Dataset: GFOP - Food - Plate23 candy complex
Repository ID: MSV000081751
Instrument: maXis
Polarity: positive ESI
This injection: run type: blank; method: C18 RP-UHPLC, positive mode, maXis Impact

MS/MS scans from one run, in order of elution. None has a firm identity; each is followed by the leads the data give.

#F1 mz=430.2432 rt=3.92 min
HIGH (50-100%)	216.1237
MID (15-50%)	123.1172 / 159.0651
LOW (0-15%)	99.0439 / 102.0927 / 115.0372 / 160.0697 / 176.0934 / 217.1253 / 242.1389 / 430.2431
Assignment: Unknown.

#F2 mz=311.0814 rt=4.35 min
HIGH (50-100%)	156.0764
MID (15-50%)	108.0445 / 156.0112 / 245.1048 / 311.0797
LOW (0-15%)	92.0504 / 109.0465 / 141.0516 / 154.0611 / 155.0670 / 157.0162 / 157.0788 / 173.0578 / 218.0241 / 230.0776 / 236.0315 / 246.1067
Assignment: Likely Sulfadimethoxine, COc1cc(NS(=O)(=O)c2ccc(N)cc2)nc(OC)n1 (C12H14N4O4S, [M+H]+). Class: Benzene and substituted derivatives.
Candidates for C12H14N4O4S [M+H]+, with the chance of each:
79% Sulfadimethoxine, COc1cc(NS(=O)(=O)c2ccc(N)cc2)nc(OC)n1
9% sulphamoprine, COc1cc(OC)nc(NS(=O)(=O)c2ccc(N)cc2)n1
5% Sulfadoxine, COc1ncnc(NS(=O)(=O)c2ccc(N)cc2)c1OC
7% something else
Peak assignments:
m/z 311.0797 precursor
m/z 218.0241 C9H6N4OS+•
m/z 156.0764 C6H10N3O2+ from *Nc1cc(OC)nc(OC)n1
m/z 156.0112 C6H6NO2S+ from *S(=O)(=O)c1ccc(N)cc1
m/z 154.0611 C6H8N3O2+ from *Nc1cc(OC)nc(OC)n1
m/z 108.0445 C6H6NO+

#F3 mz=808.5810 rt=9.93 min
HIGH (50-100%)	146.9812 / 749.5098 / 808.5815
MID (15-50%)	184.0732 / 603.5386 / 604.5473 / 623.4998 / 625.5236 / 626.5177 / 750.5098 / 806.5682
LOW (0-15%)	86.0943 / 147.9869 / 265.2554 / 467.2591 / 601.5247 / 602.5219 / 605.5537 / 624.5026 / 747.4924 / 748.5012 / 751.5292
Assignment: Composition C44H84NNaO8P+; not identified further. Class: Glycerophospholipids.
Peak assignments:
m/z 808.5815 precursor
m/z 750.5098 C41H76NaO8P+•
m/z 749.5098 C41H75NaO8P+ (C3H9N lost)
m/z 146.9812 C2H5NaO4P+

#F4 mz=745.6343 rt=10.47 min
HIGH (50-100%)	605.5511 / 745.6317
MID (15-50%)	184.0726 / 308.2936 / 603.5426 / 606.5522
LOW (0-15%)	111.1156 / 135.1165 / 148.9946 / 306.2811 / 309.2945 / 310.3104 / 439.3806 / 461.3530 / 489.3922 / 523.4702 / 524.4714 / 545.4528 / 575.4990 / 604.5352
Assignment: No annotation.

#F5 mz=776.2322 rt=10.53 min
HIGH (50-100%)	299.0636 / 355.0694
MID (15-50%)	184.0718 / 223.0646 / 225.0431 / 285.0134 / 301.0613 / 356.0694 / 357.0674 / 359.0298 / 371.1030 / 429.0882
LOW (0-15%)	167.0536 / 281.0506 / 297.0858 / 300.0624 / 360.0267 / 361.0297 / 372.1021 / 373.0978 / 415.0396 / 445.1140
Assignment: Likely siloxane background ion.

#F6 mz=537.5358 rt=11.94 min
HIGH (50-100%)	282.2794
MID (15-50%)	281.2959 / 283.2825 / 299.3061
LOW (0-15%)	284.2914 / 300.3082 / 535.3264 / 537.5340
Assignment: [M+H]+ of C34H68N2O2; a weak lead is N-[2-(hexadecanoylamino)ethyl]hexadecanamide, CCCCCCCCCCCCCCCC(=O)NCCNC(=O)CCCCCCCCCCCCCCC or something close to it. Class: Fatty Acyls.
Candidates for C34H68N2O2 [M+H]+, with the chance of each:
68% N-[2-(hexadecanoylamino)ethyl]hexadecanamide, CCCCCCCCCCCCCCCC(=O)NCCNC(=O)CCCCCCCCCCCCCCC
32% something else
Peak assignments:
m/z 537.5340 precursor
m/z 299.3061 C18H39N2O+
m/z 282.2794 C18H36NO+
m/z 281.2959 C18H37N2+

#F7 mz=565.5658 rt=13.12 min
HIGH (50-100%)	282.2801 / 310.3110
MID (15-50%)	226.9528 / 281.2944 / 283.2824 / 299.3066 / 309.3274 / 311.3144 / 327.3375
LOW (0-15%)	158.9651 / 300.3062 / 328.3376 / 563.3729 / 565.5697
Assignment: Tentative composition C36H73N2O2+. This spectrum alone may not be enough to confirm it.

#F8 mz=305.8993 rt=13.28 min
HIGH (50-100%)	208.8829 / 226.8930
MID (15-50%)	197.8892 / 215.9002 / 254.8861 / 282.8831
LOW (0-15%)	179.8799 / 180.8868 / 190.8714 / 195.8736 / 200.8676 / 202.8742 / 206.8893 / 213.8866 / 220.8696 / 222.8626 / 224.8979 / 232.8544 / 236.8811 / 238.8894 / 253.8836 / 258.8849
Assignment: Likely inorganic or metal-containing ion.

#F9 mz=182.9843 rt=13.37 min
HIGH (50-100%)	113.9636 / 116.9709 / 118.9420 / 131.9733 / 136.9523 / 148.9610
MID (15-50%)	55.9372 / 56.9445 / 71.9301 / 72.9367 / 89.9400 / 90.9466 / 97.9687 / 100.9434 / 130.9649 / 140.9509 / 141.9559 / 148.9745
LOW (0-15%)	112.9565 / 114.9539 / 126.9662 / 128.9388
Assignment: Likely inorganic or metal-containing ion.
